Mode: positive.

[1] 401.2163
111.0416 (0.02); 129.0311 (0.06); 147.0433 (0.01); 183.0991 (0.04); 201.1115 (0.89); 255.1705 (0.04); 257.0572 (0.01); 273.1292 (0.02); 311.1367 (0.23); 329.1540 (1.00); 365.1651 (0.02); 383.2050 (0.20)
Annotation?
Ion formula C20H33O8+; adduct and structure open. A better scan would help confirm this. Much of the strong signal is not assigned to this ion. Elutes at 9.5 min.

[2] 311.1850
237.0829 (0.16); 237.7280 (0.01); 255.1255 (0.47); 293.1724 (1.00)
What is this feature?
Tentative composition C17H27O5+. A better scan would help confirm this. Elutes at 9.4 min.

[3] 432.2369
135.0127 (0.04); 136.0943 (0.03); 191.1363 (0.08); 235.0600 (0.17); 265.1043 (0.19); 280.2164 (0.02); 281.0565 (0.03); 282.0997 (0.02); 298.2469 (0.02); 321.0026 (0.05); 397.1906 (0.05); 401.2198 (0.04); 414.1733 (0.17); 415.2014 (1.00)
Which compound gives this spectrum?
Tentative composition C24H34NO6+. A better scan would help confirm this. Elutes at 9.9 min.

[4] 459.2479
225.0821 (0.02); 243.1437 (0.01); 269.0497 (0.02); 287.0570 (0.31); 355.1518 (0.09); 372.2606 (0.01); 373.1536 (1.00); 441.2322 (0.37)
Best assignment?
Ion formula C25H35N2O6+; adduct and structure open. A better scan would help confirm this. Elutes at 9.3 min.

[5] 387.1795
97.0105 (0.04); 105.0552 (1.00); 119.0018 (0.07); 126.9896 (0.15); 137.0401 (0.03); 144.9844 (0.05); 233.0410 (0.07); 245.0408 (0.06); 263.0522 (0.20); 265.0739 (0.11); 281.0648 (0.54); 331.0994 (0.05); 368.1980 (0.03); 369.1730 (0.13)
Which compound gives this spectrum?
Tentative composition C22H27O6+. Elutes at 9.4 min.

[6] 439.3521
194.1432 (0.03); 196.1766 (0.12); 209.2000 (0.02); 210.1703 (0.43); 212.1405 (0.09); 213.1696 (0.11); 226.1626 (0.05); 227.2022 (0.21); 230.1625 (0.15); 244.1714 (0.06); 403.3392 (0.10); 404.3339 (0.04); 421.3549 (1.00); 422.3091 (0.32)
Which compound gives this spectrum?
Ion formula C25H47N2O4+; adduct and structure open. A better scan would help confirm this. Much of the strong signal is not assigned to this ion. Elutes at 9.5 min.

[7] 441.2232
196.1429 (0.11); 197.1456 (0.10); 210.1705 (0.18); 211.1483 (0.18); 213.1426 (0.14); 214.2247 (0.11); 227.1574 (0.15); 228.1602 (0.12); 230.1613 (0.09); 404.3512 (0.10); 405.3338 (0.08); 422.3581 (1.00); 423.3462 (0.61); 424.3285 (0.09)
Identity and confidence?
Tentative composition C24H34NaO6+. A better scan would help confirm this. Much of the strong signal is not assigned to this ion. Elutes at 9.5 min.

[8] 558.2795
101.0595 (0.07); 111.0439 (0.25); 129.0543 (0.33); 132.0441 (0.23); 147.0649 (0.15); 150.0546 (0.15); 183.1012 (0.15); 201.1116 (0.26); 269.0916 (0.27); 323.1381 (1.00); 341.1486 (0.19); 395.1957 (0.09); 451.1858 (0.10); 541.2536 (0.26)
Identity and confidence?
C29H40N3O8+; most likely C29H36N2O8 as [M+NH4]+. No structure assigned. Confidence 0.80. Elutes at 9.8 min.
Assigned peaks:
- 101.0595 = C5H9O2+
- 111.0439 = C6H7O2+
- 129.0543 = C6H9O3+
- 132.0441 = C8H6NO+
- 147.0649 = C6H11O4+
- 150.0546 = C8H8NO2+
- 183.1012 = C10H15O3+
- 201.1116 = C10H17O4+
- 269.0916 = C15H13N2O3+
- 323.1381 = C19H19N2O3+
- 341.1486 = C19H21N2O4+
- 395.1957 = C23H27N2O4+
- 541.2536 = C29H37N2O8+

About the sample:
Organism or sample type: Homo sapiens
MS platform: LTQ Orbitrap Velos
Study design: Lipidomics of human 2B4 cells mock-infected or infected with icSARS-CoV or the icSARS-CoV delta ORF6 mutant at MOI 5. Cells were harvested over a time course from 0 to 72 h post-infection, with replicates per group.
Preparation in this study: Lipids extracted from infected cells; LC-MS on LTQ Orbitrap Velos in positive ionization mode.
Time: 48 h post-infection
Treatment: icSARS-CoV infection
Material: cells
Strain: 2B4
Method: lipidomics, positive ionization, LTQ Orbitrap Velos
Dose: MOI 5
Dataset: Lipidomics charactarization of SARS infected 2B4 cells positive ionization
Keywords: proteomics
MassIVE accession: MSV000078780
